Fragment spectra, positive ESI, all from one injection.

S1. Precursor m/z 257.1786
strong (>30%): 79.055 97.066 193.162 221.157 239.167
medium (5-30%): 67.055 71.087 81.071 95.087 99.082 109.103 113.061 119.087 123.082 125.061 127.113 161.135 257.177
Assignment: Precursor loses H2O to 239.167, 2 H2O to 221.157, CH2O2 + H2O to 193.162. Low-mass fragments fit 95.087 C7H11+, 81.071 C6H9+, 79.055 C6H7+, 71.087 C5H11+, 67.055 C5H7+. No confident formula. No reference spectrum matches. Retention 5.2 min.

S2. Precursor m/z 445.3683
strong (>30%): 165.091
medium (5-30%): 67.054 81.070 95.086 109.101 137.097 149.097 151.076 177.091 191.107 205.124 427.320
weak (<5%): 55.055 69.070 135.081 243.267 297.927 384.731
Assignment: Likely formula C29H48O3 ([M+H]+, ion C29H49O3+). A better scan would help confirm this. Estimated probability 0.81. Retention 8.4 min.
Structure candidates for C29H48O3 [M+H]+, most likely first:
Cc1c(C)c2c(c(C)c1O)CCC(C)(CCCC(C)CCCC(C)CCCC(C)C=O)O2 (in silico): 7%
Cc1c(C)c2c(c(C)c1O)CCC(C)(CCCC(C)CCCC(C)CCCC1(C)CO1)O2 (in silico): 3%
Cc1c(C)c2c(c(C)c1O)CC(=O)C(C)(CCCC(C)CCCC(C)CCCC(C)C)O2: 3%
other: 87%
Fragment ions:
55.055: C4H7+
67.054: C5H7+
69.070: C5H9+
81.070: C6H9+
95.086: C7H11+
109.101: C8H13+
135.081: C9H11O+
137.097: C9H13O+
149.097: C10H13O+
151.076: C9H11O2+
165.091: C10H13O2+
177.091: C11H13O2+
191.107: C12H15O2+
205.124: C13H17O2+
243.267: C16H35O+

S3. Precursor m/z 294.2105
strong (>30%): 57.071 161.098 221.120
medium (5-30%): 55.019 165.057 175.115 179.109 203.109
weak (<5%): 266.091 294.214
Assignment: Low-mass fragments fit 57.071 C4H9+, 55.019 C3H3O+. Formula candidates: C14H32NO3S+ (84% of fragment height). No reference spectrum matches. Retention 7.5 min.

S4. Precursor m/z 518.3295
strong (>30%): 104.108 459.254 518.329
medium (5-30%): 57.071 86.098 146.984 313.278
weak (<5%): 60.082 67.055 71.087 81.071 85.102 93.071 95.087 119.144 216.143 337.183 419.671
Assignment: Best ion formula, uncertain: C24H49NNaO9+. Another ion of the same compound would help confirm this. Much of the strong signal is not assigned to this ion. Retention 7.7 min.

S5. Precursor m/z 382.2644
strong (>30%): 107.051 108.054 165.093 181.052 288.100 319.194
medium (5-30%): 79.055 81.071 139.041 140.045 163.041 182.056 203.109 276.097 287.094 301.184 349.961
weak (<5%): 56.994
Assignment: Low-mass fragments fit 81.071 C6H9+, 79.055 C6H7+. No confident formula. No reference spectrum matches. Retention 6.2 min.

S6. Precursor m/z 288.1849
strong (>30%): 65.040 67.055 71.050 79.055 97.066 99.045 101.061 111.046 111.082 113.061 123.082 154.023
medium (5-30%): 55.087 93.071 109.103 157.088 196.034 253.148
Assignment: Precursor loses H2O + NH3 to 253.148. Low-mass fragments fit 93.071 C7H9+, 79.055 C6H7+, 71.050 C4H7O+, 67.055 C5H7+, 65.040 C5H5+. No confident formula. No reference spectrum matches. Retention 5.3 min.

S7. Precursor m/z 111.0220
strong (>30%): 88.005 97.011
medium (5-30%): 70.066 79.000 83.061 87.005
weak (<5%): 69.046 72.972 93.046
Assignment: No confident formula. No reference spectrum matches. Retention 7.1 min.

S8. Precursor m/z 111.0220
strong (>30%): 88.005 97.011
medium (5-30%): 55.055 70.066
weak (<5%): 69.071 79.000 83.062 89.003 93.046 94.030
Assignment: No confident formula. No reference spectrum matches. Retention 5.9 min.

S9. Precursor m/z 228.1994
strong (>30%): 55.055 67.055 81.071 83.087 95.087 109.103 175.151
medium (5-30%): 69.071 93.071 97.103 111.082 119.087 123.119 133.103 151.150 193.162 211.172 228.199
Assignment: Precursor loses H2O + NH3 to 193.162. No confident formula. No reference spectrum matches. Retention 6.0 min.

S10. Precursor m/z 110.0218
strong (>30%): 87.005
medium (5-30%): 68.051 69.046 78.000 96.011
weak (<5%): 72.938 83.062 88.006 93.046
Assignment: No confident formula. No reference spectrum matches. Retention 7.5 min.

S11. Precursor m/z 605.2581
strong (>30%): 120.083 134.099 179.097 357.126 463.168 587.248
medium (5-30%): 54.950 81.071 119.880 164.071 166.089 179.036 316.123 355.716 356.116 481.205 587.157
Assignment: Precursor loses H2O to 587.248. Low-mass fragments fit 81.071 C6H9+. Formula candidates: C30H36F3N4O6+ (87% of fragment height). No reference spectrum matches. Retention 6.0 min.

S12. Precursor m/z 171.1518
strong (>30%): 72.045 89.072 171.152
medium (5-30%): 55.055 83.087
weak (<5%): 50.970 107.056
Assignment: Low-mass fragments fit 89.072 C3H9N2O+, 83.087 C6H11+, 72.045 C3H6NO+, 55.055 C4H7+. No confident formula. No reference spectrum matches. Retention 7.8 min.

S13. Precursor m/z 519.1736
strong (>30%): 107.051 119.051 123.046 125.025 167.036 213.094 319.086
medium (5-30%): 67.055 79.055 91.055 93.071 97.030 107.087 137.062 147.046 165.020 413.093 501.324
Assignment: Low-mass fragments fit 97.030 C5H5O2+, 93.071 C7H9+, 91.055 C7H7+, 79.055 C6H7+, 67.055 C5H7+. Often a marker: 91.055 (benzyl or tropylium); isomers are possible. No confident formula. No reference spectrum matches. Retention 5.4 min.

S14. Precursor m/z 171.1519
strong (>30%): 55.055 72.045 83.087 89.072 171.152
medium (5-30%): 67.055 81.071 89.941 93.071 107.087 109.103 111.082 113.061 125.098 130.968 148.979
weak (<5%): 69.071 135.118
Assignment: Low-mass fragments fit 89.072 C3H9N2O+, 83.087 C6H11+, 81.071 C6H9+, 72.045 C3H6NO+, 67.055 C5H7+, 55.055 C4H7+. No confident formula. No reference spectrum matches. Retention 5.3 min.

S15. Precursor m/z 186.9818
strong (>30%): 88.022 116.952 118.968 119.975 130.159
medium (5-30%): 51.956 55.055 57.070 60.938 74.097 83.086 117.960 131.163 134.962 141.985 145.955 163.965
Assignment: Likely inorganic or metal-containing ion. Estimated probability 0.80. Retention 8.3 min.

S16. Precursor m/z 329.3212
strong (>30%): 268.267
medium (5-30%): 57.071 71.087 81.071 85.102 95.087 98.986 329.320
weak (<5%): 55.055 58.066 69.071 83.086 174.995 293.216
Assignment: Low-mass fragments fit 85.102 C6H13+, 81.071 C6H9+, 71.087 C5H11+, 57.071 C4H9+. No confident formula. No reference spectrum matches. Retention 6.6 min.

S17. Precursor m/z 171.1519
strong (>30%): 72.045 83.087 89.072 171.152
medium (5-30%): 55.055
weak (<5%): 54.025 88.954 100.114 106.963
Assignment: Low-mass fragments fit 89.072 C3H9N2O+, 83.087 C6H11+, 72.045 C3H6NO+, 55.055 C4H7+. No confident formula. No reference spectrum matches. Retention 6.9 min.

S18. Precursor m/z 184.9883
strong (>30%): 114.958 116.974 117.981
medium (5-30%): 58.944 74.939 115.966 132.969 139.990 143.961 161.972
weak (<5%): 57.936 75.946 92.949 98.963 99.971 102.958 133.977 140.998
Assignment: Likely inorganic or metal-containing ion. Estimated probability 0.80. Retention 7.7 min.

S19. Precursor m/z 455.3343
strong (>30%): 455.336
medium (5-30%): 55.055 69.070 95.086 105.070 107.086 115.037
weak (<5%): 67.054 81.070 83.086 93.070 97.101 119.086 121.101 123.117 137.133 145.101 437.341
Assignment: Low-mass fragments fit 145.101 C11H13+, 137.133 C10H17+, 123.117 C9H15+, 121.101 C9H13+, 119.086 C9H11+, 107.086 C8H11+, 105.070 C8H9+, 97.101 C7H13+, 95.086 C7H11+, 93.070 C7H9+, 83.086 C6H11+, 81.070 C6H9+, 69.070 C5H9+, 67.054 C5H7+, 55.055 C4H7+. Formula candidates: C24H48NaO6+ (95% of fragment height). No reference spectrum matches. Retention 8.3 min.

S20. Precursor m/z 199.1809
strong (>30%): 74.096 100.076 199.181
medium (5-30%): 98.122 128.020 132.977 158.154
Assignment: Likely formula C11H22N2O ([M+H]+, ion C11H23N2O+). Estimated probability 0.83. Retention 9.1 min.
Structure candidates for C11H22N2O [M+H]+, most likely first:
3-cyclohexyl-1,1-diethylurea, CCN(CC)C(=O)NC1CCCCC1: 36%
other: 64%
Fragment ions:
74.096: C4H12N+
100.076: C5H10NO+
158.154: C9H20NO+
199.181: precursor

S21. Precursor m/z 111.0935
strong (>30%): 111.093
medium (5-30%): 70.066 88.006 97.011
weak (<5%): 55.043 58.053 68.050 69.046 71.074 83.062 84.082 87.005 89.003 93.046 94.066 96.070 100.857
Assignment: Low-mass fragments fit 94.066 C6H8N+, 83.062 C4H7N2+, 70.066 C4H8N+, 68.050 C4H6N+. Often a marker: 70.066 (proline immonium); isomers are possible. No confident formula. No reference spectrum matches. Retention 7.4 min.

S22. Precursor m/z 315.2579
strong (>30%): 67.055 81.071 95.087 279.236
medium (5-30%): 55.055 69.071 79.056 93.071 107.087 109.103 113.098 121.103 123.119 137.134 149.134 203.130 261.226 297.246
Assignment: Precursor loses H2O to 297.246, 2 H2O to 279.236, 3 H2O to 261.226. Low-mass fragments fit 93.071 C7H9+, 81.071 C6H9+, 79.056 C6H7+, 69.071 C5H9+, 67.055 C5H7+, 55.055 C4H7+. No confident formula. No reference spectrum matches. Retention 5.9 min.

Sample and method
Source: Mus musculus
Mass spectrometer: Q Exactive
Data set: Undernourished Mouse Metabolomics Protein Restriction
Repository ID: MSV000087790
